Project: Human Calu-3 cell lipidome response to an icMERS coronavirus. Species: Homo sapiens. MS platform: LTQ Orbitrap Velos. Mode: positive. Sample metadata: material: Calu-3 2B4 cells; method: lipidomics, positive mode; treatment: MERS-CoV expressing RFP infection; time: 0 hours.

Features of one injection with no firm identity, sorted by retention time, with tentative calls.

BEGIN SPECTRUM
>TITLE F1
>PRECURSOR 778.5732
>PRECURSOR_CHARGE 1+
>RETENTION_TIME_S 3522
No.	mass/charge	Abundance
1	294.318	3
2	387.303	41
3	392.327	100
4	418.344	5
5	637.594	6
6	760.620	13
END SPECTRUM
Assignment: Best ion formula, uncertain: C45H81NO7P+. This scan alone may not settle the call.

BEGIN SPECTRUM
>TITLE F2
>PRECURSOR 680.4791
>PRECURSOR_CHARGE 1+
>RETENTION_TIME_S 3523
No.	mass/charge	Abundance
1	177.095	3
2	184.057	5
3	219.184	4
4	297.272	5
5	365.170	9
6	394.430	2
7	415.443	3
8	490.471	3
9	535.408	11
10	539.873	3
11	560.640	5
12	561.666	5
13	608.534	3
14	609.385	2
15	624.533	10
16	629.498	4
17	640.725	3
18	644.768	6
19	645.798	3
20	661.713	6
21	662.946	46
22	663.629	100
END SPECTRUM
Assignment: Best ion formula, uncertain: C42H67NO4P+. This ion alone may not settle the call. Some main peaks are unassigned, so the spectrum may be mixed.

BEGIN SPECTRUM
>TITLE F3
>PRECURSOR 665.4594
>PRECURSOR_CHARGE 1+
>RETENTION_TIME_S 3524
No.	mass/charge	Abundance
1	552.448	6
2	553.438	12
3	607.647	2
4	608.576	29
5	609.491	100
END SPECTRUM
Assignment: Best ion formula, uncertain: C42H64O4P+. What was isolated is the M+2 isotope of that ion.

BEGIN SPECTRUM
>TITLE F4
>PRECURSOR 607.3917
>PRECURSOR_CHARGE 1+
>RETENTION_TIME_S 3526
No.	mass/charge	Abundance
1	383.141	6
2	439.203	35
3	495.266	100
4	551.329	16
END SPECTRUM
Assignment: C38H56O4P+; most likely C38H55O4P as [M+H]+. No structure assigned. Class: Organic phosphoric acids and derivatives. Estimated probability 0.88.
Ranked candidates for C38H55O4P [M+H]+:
CC(C)(C)c1ccc(OP(=O)(Oc2ccc(C(C)(C)C)cc2C(C)(C)C)Oc2ccc(C(C)(C)C)cc2C(C)(C)C)cc1 (in silico), p=0.16
(2-tert-butylphenyl) bis(2,4-ditert-butylphenyl) phosphate, CC(C)(C)c1ccc(OP(=O)(Oc2ccccc2C(C)(C)C)Oc2ccc(C(C)(C)C)cc2C(C)(C)C)c(C(C)(C)C)c1, p=0.04
not listed, p=0.80
Assigned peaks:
383.141 C22H24O4P+
439.203 C26H32O4P+
495.266 C30H40O4P+
551.329 C34H48O4P+ (C4H8 lost)

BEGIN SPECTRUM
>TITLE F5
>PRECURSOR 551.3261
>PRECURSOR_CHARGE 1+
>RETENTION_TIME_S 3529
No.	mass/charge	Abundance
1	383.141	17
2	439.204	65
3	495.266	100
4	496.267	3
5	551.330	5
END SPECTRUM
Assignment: Tentatively bis(2,4-ditert-butylphenyl) phenyl phosphate, CC(C)(C)c1ccc(OP(=O)(Oc2ccccc2)Oc2ccc(C(C)(C)C)cc2C(C)(C)C)c(C(C)(C)C)c1 (C34H47O4P, [M+H]+). Estimated probability 0.55.
Ranked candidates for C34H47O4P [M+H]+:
bis(2,4-ditert-butylphenyl) phenyl phosphate, CC(C)(C)c1ccc(OP(=O)(Oc2ccccc2)Oc2ccc(C(C)(C)C)cc2C(C)(C)C)c(C(C)(C)C)c1, p=0.55
not listed, p=0.45
Assigned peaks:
383.141 C22H24O4P+
439.204 C26H32O4P+
495.266 C30H40O4P+ (C4H8 lost)
551.330 C34H48O4P+ precursor

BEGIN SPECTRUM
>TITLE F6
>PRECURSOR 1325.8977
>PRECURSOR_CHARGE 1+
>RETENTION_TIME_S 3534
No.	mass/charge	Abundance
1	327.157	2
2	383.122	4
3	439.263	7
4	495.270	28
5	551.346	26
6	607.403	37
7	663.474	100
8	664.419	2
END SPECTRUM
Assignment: Best ion formula, uncertain: C84H127O8P2+. This ion alone may not settle the call. Some main peaks are unassigned, so the spectrum may be mixed.

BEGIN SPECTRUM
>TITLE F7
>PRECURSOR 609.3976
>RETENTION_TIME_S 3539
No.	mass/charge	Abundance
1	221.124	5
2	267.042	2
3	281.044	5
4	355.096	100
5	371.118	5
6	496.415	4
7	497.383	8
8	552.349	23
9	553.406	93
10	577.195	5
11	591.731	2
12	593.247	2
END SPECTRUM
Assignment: Best ion formula, uncertain: C38H56O4P+. What was isolated is the M+2 isotope of that ion.

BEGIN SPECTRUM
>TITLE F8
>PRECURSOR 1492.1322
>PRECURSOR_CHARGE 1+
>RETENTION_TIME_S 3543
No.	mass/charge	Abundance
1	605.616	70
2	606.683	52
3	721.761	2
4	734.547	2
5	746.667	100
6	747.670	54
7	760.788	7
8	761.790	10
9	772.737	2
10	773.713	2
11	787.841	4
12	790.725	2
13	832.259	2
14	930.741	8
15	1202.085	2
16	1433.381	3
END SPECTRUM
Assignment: Best ion formula, uncertain: C82H161N2O16P2+. This ion alone may not settle the call. Some main peaks are unassigned, so the spectrum may be mixed.

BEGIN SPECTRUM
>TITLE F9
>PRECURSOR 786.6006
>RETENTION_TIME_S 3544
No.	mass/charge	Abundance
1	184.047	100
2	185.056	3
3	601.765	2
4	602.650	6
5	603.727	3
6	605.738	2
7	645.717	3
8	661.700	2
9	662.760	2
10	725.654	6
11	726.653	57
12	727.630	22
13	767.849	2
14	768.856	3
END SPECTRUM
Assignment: Best ion formula, uncertain: C44H85NO8P+. Some main peaks are unassigned, so the spectrum may be mixed.

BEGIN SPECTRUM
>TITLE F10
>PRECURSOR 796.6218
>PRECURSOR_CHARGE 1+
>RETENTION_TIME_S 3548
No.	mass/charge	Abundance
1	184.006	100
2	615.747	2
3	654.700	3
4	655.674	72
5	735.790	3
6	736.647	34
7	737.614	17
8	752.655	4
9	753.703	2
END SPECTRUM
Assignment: Best ion formula, uncertain: C46H87NO7P+. This scan alone may not settle the call.

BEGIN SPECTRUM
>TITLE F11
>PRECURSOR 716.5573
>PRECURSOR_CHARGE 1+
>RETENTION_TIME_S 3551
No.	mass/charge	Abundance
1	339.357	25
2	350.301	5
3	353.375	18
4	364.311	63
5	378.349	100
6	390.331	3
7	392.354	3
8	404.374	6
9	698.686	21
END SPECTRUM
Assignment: C40H79NO7P+; most likely C40H78NO7P as [M+H]+. No structure assigned. Class: Glycerophospholipids. This scan alone may not settle the call. Estimated probability 0.93.
Assigned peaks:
404.374 C23H50NO4+

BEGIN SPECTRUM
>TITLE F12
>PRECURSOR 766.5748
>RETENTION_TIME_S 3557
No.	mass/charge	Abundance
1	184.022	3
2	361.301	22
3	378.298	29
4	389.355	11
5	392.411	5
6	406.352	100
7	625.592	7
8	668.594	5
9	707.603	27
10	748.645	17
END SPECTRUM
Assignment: Best ion formula, uncertain: C44H81NO7P+. This scan alone may not settle the call.

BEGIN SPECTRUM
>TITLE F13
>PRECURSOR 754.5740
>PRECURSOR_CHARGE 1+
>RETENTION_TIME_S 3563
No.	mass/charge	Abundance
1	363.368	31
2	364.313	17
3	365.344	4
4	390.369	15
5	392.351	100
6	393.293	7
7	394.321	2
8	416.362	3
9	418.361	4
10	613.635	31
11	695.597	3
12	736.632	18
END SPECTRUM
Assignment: Ion formula C43H81NO7P+; adduct and structure open. Class: Glycerophospholipids. This scan alone may not settle the call. Estimated probability 0.98.
Assigned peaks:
392.351 C25H46NO2+

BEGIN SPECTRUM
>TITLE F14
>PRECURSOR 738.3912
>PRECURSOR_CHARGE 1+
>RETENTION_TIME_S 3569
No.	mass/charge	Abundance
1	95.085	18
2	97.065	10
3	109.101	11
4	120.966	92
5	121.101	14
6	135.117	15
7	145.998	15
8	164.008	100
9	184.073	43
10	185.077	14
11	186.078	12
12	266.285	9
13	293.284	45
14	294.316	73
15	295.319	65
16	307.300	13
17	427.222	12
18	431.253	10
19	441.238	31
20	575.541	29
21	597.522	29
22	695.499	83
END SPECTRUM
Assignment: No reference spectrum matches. No confident formula. Fragments with one fitting formula: 135.117 C10H15+, 121.101 C9H13+, 109.101 C8H13+, 97.065 C6H9O+, 95.085 C7H11+.

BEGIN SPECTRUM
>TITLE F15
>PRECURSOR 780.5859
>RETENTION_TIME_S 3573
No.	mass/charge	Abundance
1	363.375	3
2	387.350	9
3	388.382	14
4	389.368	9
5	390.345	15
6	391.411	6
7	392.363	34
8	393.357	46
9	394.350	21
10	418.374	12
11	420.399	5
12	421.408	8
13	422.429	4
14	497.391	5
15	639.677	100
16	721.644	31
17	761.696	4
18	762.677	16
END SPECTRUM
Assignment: Best ion formula, uncertain: C45H83NO7P+. This scan alone may not settle the call. Some main peaks are unassigned, so the spectrum may be mixed.

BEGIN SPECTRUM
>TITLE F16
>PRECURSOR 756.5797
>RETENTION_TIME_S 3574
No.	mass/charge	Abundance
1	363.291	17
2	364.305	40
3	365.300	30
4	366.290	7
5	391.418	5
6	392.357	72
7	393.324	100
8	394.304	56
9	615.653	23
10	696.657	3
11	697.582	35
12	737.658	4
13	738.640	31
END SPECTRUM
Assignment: Best ion formula, uncertain: C43H81NO7P+. What was isolated is the M+2 isotope of that ion.

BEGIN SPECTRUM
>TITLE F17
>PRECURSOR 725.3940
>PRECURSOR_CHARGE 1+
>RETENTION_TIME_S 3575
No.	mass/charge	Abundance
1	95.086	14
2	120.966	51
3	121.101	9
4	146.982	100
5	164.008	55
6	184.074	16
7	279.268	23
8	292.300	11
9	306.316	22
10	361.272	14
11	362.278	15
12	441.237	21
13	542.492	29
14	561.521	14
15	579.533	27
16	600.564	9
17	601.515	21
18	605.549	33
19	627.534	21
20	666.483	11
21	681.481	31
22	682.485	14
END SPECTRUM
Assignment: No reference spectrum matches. No confident formula. Fragments with one fitting formula: 121.101 C9H13+, 95.086 C7H11+.

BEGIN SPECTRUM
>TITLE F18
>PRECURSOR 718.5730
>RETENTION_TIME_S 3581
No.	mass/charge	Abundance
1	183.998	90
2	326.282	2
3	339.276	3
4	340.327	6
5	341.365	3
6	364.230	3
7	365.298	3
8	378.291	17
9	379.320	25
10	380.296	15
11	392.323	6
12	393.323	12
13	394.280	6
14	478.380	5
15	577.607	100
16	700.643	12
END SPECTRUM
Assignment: Ion formula C40H81NO7P+; adduct and structure open. This scan alone may not settle the call. Some main peaks are unassigned, so the spectrum may be mixed.

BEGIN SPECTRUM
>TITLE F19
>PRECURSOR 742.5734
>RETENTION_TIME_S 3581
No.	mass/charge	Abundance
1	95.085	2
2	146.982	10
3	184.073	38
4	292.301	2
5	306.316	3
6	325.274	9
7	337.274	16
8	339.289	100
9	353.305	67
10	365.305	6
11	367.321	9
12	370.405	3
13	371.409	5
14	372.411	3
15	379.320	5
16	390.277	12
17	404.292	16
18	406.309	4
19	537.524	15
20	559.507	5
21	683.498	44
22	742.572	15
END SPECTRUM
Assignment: Best ion formula, uncertain: C42H81NO7P+.
Assigned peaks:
184.073 C5H15NO4P+
325.274 C20H37O3+
337.274 C21H37O3+
339.289 C21H39O3+
353.305 C22H41O3+
365.305 C23H41O3+
367.321 C23H43O3+
379.320 C24H43O3+
390.277 C20H41NO4P+
404.292 C21H43NO4P+
537.524 C35H69O3+
559.507 C37H67O3+
683.498 C39H72O7P+ (C3H9N lost)
742.572 C42H81NO7P+ precursor

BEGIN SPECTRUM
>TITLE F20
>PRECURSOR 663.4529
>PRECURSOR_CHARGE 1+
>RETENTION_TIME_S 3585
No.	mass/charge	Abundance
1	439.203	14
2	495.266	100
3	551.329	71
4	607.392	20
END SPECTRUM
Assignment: Likely Tris(2,4-di-tert-butylphenyl)phosphate, CC(C)(C)c1ccc(OP(=O)(Oc2ccc(C(C)(C)C)cc2C(C)(C)C)Oc2ccc(C(C)(C)C)cc2C(C)(C)C)c(C(C)(C)C)c1 or a close isomer (C42H63O4P, [M+H]+). Class: Organic phosphoric acids and derivatives. Estimated probability 0.75.
Ranked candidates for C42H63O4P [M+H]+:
Tris(2,4-di-tert-butylphenyl)phosphate, CC(C)(C)c1ccc(OP(=O)(Oc2ccc(C(C)(C)C)cc2C(C)(C)C)Oc2ccc(C(C)(C)C)cc2C(C)(C)C)c(C(C)(C)C)c1, p=0.40
tris(3,5-ditert-butylphenyl) phosphate, CC(C)(C)c1cc(OP(=O)(Oc2cc(C(C)(C)C)cc(C(C)(C)C)c2)Oc2cc(C(C)(C)C)cc(C(C)(C)C)c2)cc(C(C)(C)C)c1, p=0.04
not listed, p=0.56
Assigned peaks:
439.203 C26H32O4P+
495.266 C30H40O4P+
551.329 C34H48O4P+
607.392 C38H56O4P+ (C4H8 lost)

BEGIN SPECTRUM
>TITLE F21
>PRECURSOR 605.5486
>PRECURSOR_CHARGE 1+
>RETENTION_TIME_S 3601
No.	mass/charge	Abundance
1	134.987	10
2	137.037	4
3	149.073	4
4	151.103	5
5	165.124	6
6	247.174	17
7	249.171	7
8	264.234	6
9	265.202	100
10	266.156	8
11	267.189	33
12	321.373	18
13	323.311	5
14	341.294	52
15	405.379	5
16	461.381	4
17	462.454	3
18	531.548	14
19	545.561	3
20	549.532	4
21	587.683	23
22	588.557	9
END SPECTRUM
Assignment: Best ion formula, uncertain: C39H73O4+. This scan alone may not settle the call.

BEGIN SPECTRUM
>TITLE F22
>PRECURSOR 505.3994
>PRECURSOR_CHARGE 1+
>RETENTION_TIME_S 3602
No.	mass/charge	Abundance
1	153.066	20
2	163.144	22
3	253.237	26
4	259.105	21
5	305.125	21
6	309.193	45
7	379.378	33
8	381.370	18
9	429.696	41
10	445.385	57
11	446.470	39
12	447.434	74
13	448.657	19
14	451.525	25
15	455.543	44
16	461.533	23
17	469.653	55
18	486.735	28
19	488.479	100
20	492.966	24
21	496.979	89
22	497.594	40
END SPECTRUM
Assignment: Best ion formula, uncertain: C30H53N2O4+. This scan alone may not settle the call.
